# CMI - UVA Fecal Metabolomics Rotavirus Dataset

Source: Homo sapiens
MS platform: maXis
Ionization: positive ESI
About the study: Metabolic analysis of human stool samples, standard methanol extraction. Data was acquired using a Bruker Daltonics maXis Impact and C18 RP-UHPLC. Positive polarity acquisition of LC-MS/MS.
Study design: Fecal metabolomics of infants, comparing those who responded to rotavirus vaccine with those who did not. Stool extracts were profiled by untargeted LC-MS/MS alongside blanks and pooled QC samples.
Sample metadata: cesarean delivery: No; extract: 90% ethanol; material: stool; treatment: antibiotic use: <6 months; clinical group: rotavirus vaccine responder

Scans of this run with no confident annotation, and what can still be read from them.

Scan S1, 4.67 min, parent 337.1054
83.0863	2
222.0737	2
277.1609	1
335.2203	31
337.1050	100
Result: Tentative composition C18H18NaO5+. This ion alone may not settle the call.

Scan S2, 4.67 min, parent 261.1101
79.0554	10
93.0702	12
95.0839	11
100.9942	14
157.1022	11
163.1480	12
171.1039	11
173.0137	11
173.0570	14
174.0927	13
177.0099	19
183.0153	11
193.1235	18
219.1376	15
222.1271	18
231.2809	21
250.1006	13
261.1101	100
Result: Tentative composition C13H18NaO4+. This scan alone may not settle the call.

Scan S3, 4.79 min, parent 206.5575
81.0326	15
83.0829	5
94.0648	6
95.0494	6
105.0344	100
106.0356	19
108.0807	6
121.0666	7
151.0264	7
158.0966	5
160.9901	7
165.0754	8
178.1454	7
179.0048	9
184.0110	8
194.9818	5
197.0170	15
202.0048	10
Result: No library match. No formula scored well.

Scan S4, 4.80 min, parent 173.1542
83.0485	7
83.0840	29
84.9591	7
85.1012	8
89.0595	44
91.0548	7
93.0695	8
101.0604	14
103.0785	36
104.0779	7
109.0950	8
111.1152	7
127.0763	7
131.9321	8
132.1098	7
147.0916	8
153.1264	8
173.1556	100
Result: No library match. No formula scored well. Fragments with one fitting formula: 101.0604 C5H9O2+, 89.0595 C4H9O2+, 85.1012 C6H13+. Often a marker: 89.0595 (polyethylene glycol unit); isomers are possible.

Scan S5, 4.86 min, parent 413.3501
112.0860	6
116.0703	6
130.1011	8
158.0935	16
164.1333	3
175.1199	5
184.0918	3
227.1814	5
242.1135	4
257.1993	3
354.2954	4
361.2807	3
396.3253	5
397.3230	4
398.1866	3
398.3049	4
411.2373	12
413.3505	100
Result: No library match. No formula scored well. Fragments with one fitting formula: 116.0703 C5H10NO2+.

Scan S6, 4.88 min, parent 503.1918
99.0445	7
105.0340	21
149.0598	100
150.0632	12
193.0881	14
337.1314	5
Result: C26H31O10+; most likely C26H30O10 as [M+H]+. No structure assigned. This scan alone may not settle the call. Estimated probability 0.75.
Chance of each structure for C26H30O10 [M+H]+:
  12% O=C(CCC(=O)OCCOCCOC(=O)c1ccccc1)OCCOCCOC(=O)c1ccccc1 (in silico)
  88% none of these
Assigned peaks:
  99.0445 C5H7O2+
  105.0340 C7H5O+
  149.0598 C9H9O2+

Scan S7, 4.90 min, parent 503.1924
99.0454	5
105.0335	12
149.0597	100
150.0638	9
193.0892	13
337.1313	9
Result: C26H31O10+; most likely C26H30O10 as [M+H]+. No structure assigned. This scan alone may not settle the call. Estimated probability 0.75.
Chance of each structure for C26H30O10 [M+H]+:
  12% O=C(CCC(=O)OCCOCCOC(=O)c1ccccc1)OCCOCCOC(=O)c1ccccc1 (in silico)
  88% none of these
Assigned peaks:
  105.0335 C7H5O+
  149.0597 C9H9O2+

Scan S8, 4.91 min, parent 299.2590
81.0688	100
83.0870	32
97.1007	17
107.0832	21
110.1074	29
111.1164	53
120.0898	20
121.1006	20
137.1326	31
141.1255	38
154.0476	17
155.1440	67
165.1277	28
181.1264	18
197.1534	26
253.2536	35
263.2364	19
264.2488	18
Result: The ion is C18H35O3+.

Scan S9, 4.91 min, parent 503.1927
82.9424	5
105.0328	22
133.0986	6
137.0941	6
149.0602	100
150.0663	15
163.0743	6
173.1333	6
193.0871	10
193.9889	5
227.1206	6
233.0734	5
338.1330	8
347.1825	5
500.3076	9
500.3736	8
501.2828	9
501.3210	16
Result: Tentative composition C26H31O10+. Estimated probability 0.60.
Assigned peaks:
  105.0328 C7H5O+
  149.0602 C9H9O2+
  173.1333 C13H17+

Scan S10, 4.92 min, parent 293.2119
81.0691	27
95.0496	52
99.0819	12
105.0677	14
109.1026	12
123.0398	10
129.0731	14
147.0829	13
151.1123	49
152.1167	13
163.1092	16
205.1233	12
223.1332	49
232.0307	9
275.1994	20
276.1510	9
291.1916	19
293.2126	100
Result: The ion is C18H29O3+.

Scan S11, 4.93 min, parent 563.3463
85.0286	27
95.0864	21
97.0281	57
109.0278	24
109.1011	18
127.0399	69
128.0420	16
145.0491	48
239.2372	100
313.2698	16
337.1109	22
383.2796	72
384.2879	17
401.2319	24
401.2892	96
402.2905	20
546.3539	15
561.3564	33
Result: Tentative composition C28H51O11+. This scan alone may not settle the call. Estimated probability 0.80.
Chance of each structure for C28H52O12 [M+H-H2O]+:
  10% CCCCCCCCCCCCCCCC(=O)OCC1OC(OC2(CO)OC(CO)C(O)C2O)C(O)C(O)C1O
  5% CCCCCCCCCCCCCCCC(=O)OCC1OC(CO)(OC2OC(CO)C(O)C(O)C2O)C(O)C1O
  3% alpha,alpha'-Trehalose 6-palmitate, CCCCCCCCCCCCCCCC(=O)OCC1OC(OC2OC(CO)C(O)C(O)C2O)C(O)C(O)C1O
  3% CCCCCCCCCCCCCCCC(=O)OC1C(O)C(CO)OC1(CO)OC1OC(CO)C(O)C(O)C1O
  79% none of these
Assigned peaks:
  85.0286 C4H5O2+
  95.0864 C7H11+
  97.0281 C5H5O2+
  109.0278 C6H5O2+
  109.1011 C8H13+
  127.0399 C6H7O3+
  145.0491 C6H9O4+
  239.2372 C16H31O+
  383.2796 C22H39O5+
  401.2892 C22H41O6+

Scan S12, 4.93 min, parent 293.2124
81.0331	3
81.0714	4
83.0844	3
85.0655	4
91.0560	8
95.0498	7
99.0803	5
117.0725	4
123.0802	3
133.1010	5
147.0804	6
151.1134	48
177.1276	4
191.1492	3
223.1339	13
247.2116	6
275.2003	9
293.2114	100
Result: Tentative composition C18H29O3+.

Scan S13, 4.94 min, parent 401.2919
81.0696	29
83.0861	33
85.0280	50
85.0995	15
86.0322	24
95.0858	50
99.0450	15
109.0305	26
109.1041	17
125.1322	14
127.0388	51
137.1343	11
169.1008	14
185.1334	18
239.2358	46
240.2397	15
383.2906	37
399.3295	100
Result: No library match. No formula scored well. Fragments with one fitting formula: 169.1008 C13H13+, 125.1322 C9H17+, 95.0858 C7H11+, 85.0280 C4H5O2+, 83.0861 C6H11+, 81.0696 C6H9+.

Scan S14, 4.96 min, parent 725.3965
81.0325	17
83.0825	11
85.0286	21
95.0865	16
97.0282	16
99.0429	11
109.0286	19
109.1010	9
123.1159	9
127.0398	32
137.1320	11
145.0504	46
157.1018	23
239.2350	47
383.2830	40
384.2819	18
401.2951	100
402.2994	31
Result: The ion is C34H61O16+.

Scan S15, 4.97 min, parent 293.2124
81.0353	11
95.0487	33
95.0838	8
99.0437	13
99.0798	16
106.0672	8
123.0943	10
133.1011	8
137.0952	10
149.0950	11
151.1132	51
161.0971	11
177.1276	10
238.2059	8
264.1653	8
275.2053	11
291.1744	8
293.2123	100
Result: The ion is C18H29O3+.

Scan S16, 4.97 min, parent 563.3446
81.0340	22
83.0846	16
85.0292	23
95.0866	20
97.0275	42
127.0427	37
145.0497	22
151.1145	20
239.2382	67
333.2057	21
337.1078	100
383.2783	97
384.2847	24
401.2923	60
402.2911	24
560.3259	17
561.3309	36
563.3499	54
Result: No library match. No formula scored well. Losses from the precursor: C6H10O5 to 401.2923, C6H12O6 to 383.2783, C12H20O10 to 239.2382. Fragments with one fitting formula: 85.0292 C4H5O2+, 81.0340 C5H5O+.

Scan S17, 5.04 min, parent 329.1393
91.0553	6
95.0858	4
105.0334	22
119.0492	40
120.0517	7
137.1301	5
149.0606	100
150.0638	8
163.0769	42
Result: C19H21O5+; most likely C19H20O5 as [M+H]+. No structure assigned. This scan alone may not settle the call. Estimated probability 0.90.
Assigned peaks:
  91.0553 C7H7+
  95.0858 C7H11+
  105.0334 C7H5O+
  119.0492 C8H7O+
  149.0606 C9H9O2+

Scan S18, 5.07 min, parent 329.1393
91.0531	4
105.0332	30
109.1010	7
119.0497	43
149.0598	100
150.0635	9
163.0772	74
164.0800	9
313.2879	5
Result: C19H21O5+; most likely C19H20O5 as [M+H]+. No structure assigned. This scan alone may not settle the call. Estimated probability 0.81.
Assigned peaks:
  105.0332 C7H5O+
  109.1010 C8H13+
  119.0497 C8H7O+
  149.0598 C9H9O2+

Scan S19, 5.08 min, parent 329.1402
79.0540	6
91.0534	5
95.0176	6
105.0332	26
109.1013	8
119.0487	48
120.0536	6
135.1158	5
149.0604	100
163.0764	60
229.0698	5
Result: [M+H]+ of C19H20O5; best candidate, uncertain: 2-(2-benzoyloxyethoxy)ethyl 4-methylbenzoate, Cc1ccc(C(=O)OCCOCCOC(=O)c2ccccc2)cc1. Class: Benzene and substituted derivatives. Estimated probability 0.57.
Chance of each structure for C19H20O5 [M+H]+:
  57% 2-(2-benzoyloxyethoxy)ethyl 4-methylbenzoate, Cc1ccc(C(=O)OCCOCCOC(=O)c2ccccc2)cc1
  43% none of these
Assigned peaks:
  79.0540 C6H7+
  91.0534 C7H7+
  105.0332 C7H5O+
  109.1013 C8H13+
  119.0487 C8H7O+
  149.0604 C9H9O2+
  163.0764 C10H11O2+

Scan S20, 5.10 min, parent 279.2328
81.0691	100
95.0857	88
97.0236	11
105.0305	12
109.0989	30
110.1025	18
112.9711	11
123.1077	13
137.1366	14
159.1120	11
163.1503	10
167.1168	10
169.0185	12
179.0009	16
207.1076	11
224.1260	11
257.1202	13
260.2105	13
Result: The ion is C18H31O2+.

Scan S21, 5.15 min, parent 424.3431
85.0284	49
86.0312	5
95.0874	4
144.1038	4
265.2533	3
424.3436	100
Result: The ion is C25H46NO4+. This scan alone may not settle the call. Estimated probability 0.97.
Assigned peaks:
  85.0284 C4H5O2+
  265.2533 C18H33O+
  424.3436 C25H46NO4+ (precursor)

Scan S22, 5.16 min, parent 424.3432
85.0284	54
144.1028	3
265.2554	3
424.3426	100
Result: The ion is C25H46NO4+. This scan alone may not settle the call. Estimated probability 0.97.
Assigned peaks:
  85.0284 C4H5O2+
  144.1028 C7H14NO2+
  424.3426 C25H46NO4+ (precursor)

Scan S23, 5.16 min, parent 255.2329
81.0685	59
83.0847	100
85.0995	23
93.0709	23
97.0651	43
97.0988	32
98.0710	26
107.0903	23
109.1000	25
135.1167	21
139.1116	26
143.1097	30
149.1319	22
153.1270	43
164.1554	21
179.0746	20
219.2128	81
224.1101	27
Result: The ion is C16H31O2+.

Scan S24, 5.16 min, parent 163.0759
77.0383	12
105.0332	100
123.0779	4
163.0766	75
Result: C10H11O2+; most likely C10H10O2 as [M+H]+. No structure assigned. Estimated probability 0.85.
Chance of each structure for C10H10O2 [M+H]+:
  18% Benzoylacetone, CC(=O)CC(=O)c1ccccc1
  13% [6-(2-methoxyethenyl)cyclohexa-2,4-dien-1-ylidene]methanone, COC=CC1C=CC=CC1=C=O
  11% 1-(7-methoxycyclohepta-1,3,4,6-tetraen-1-yl)ethanone, COC1=CC=C=CC=C1C(C)=O
  9% Allyl benzoate, C=CCOC(=O)c1ccccc1
  49% none of these
Assigned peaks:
  77.0383 C6H5+ (C4H6O2 lost)
  105.0332 C7H5O+ (C3H6O lost)
  163.0766 C10H11O2+ (precursor)

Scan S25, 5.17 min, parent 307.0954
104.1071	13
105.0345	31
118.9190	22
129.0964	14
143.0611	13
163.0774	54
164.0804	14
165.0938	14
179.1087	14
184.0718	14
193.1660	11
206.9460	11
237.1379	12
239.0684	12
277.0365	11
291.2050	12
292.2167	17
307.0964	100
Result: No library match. No formula scored well. Fragments with one fitting formula: 143.0611 C9H7N2+, 104.1071 C5H14NO+. Often a marker: 104.1071 (choline); isomers are possible.
